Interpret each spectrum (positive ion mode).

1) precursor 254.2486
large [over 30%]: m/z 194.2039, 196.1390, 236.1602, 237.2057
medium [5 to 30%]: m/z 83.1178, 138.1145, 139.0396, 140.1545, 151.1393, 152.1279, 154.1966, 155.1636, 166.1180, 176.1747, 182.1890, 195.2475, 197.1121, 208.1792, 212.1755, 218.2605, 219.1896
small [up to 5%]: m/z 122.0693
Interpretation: Tentative composition C16H32NO+. Some main peaks are unassigned, so the spectrum may be mixed. Observed at 32.5 min.

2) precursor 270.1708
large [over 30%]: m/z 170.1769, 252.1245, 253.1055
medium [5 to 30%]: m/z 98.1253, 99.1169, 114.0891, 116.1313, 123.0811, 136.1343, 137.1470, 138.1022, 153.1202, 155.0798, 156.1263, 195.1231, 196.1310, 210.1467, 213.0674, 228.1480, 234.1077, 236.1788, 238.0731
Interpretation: The ion is C14H24NO4+. A better scan would help confirm this. Some main peaks are unassigned, so the spectrum may be mixed. Observed at 33.8 min.

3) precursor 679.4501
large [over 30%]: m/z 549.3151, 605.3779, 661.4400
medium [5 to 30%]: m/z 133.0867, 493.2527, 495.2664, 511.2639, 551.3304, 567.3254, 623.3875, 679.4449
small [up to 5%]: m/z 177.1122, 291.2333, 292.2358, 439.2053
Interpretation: Formula candidates: C42H64O5P+ (93% of fragment height). Losses from the precursor: H2O to 661.4400. Fragments with one fitting formula: 133.0867 C6H13O3+. Observed at 33.7 min.

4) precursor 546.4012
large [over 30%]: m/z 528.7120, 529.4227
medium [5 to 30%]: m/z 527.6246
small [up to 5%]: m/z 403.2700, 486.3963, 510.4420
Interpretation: The ion is C29H56NO8+. A better scan would help confirm this. Some main peaks are unassigned, so the spectrum may be mixed. Observed at 31.3 min.

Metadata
Organism or sample type: Homo sapiens
Instrument: LTQ Orbitrap Velos
Treatment: mock infection
Time: 24 h
Material: cells
Strain: HEK293T-ACE2
Data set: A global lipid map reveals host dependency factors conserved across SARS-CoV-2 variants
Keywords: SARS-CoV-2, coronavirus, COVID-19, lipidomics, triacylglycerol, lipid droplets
